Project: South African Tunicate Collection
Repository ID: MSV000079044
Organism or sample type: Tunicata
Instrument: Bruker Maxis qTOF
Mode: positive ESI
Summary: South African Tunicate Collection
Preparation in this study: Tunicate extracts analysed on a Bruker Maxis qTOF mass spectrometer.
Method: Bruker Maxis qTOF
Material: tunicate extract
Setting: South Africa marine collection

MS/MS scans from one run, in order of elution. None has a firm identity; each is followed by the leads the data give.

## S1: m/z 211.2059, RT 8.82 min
85.0223 93
94.0720 69
95.0851 206 C7H11+
109.1022 529 C8H13+
110.1075 76
111.0814 185 C7H11O+
123.1176 137 C9H15+ (loss of C5H12O)
137.1328 116 C10H17+ (loss of C4H10O)
143.0331 81
155.1034 64
162.1112 81
167.1785 67 C12H23+ (loss of C2H4O)
193.1203 61
193.1951 345 C14H25+ (loss of H2O)
194.1940 76
209.1532 218
209.1891 999
211.2059 529 C14H27O+ (precursor)
Result: Composition C14H27O+; not identified further.

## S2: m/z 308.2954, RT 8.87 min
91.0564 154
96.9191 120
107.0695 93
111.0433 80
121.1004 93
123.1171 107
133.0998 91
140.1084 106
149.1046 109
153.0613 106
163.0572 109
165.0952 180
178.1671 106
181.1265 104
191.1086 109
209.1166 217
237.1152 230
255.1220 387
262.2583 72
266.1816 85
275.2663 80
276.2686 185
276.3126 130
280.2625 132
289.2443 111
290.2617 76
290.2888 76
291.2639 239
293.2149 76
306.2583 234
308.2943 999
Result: Best ion formula, uncertain: C20H38NO+. This scan alone may not settle the call. Some main peaks are unassigned, so the spectrum may be mixed.

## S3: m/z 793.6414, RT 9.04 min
125.0006 67 C2H6O4P+
184.0743 999 C5H15NO4P+
256.1325 45
333.2453 47
334.1402 42 C14H25NO6P+
334.1911 44
369.3001 44 C22H41O4+
392.6948 44
439.3524 48 C23H52O5P+
464.3745 50
481.2884 116
497.3705 51 C24H54N2O6P+
610.5211 50 C33H73NO6P+
613.5528 51
790.6249 55
791.5135 47
793.6450 412 C43H90N2O8P+ (precursor)
Result: C43H90N2O8P+; most likely C43H86NO8P as [M+NH4]+. No structure assigned.

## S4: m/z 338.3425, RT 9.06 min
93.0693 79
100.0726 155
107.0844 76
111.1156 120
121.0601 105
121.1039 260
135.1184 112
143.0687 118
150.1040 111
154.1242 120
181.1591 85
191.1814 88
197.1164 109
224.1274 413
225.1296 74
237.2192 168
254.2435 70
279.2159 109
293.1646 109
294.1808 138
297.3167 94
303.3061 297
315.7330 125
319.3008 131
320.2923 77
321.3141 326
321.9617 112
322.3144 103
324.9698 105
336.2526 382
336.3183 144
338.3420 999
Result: Best ion formula, uncertain: C22H44NO+.

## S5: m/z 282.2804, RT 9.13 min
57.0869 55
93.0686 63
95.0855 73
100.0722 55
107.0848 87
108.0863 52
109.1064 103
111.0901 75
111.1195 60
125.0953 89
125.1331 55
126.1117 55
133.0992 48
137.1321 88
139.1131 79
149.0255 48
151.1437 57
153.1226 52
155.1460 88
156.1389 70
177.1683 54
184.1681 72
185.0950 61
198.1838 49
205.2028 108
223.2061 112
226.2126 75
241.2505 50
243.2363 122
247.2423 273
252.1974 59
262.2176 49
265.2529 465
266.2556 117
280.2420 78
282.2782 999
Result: Best ion formula, uncertain: C18H36NO+.

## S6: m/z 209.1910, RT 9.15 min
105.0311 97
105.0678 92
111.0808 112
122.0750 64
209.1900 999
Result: Best ion formula, uncertain: C14H25O+.

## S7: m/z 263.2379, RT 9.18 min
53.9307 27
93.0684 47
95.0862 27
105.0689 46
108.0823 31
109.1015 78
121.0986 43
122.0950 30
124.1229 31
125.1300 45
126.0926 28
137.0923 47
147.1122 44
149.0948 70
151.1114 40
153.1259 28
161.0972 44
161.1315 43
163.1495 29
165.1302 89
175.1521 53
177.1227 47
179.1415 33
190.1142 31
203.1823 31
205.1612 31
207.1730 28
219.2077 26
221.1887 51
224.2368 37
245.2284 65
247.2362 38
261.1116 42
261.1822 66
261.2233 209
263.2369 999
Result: Best ion formula, uncertain: C18H31O+.

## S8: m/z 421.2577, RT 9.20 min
107.0497 15 C7H7O+
127.1127 40 C8H15O+
135.0444 43 C8H7O2+
149.0219 24
153.0542 89 C8H9O3+
171.0669 17 C8H11O4+
171.0991 13
171.1390 37 C10H19O2+
191.1535 20
193.1882 22
224.0526 21
228.1341 13
241.1751 16
249.1188 15
309.1258 23
405.3151 16
415.8208 20
421.2560 999 C24H37O6+ (precursor)
Result: Best ion formula, uncertain: C24H37O6+.

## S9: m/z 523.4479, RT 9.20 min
185.0710 41
247.1737 41
259.2070 63 C18H27O+
271.2068 212 C19H27O+
273.2206 999
274.2206 229
275.1955 41
276.2391 43
289.2145 53
291.2328 70 C19H31O2+
407.3119 41
521.3137 46
Result: Best ion formula, uncertain: C34H60NaO2+.

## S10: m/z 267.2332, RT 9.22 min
91.0526 90
93.0687 46
95.0850 79 C7H11+
95.1068 46
108.0820 58
109.0644 43 C7H9O+
109.1002 117 C8H13+
120.0840 47
123.1146 50
127.0722 63
135.0974 46
135.1169 67 C10H15+
135.8636 44
137.1346 102
140.1084 79
142.1768 40
149.1252 92
153.8331 46
155.1076 971 C9H15O2+
156.1112 77
163.0953 58
165.1306 66
173.0831 52
180.8610 44
183.1376 46 C11H19O2+ (loss of C6H12)
194.2067 44
207.2056 52
209.1928 103
221.2312 40
223.1277 46
224.2333 77
248.2375 76
265.1773 42
265.2141 90
265.2510 173
267.2322 999 C17H31O2+ (precursor)
Result: Best ion formula, uncertain: C17H31O2+.
Structure candidates for C17H30O2 [M+H]+, most likely first: Hydroprene, CCOC(=O)C=C(C)C=CCC(C)CCCC(C)C (0.24) | CC(C)=CCCC(C)=CCC(C)(C)C1OCC(C)O1 (0.08) | Capensifuranone, CCCC(C)CC(C)CC(C)C1OC(=O)C(C)=C1C (0.04) | not listed (0.64)

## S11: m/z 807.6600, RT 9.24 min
125.0021 97
138.0538 62
168.0810 218 C12H10N+
171.8555 63
184.0756 999 C12H10NO+
185.0769 91
186.0829 63
267.2250 46
337.1132 41
381.1792 52
383.2743 46
421.2783 58
554.2638 82
556.2433 46
627.5225 65
663.4108 43
805.6804 260
807.6524 205 C44H92N2O8P+ (precursor)
Result: C44H92N2O8P+; most likely C44H88NO8P as [M+NH4]+. No structure assigned.

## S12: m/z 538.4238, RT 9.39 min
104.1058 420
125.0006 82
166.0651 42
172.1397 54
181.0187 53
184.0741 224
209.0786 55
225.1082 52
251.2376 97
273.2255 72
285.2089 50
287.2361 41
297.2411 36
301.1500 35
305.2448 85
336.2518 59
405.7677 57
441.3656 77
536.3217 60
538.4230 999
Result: Composition C28H61NO6P+; not identified further.

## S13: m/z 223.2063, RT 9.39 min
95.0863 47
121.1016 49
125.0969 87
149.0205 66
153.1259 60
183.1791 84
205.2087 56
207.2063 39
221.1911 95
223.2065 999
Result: Best ion formula, uncertain: C15H27O+.

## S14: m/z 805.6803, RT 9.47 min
145.0979 41 C6H13N2O2+
149.0231 180 C8H5O3+
168.0798 333
184.0737 999 C5H15NO4P+
185.0764 88
245.0800 42
311.2682 41 C18H35N2O2+
338.1086 57
452.3746 49
482.3825 54
489.0815 94
491.0799 110
492.0930 51
516.3404 57
787.5825 43
802.6177 52
803.7048 51
805.6808 251 C45H94N2O7P+ (precursor)
Result: Probably SM 40:0;O3, C45H93N2O7P, as [M+H]+.

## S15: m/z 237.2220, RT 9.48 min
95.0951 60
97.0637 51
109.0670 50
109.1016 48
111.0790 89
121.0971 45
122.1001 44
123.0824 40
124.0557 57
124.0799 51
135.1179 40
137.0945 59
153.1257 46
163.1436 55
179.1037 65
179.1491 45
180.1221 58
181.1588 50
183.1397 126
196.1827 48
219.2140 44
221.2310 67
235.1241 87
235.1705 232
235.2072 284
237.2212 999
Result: C16H29O+; most likely C16H28O as [M+H]+. No structure assigned.
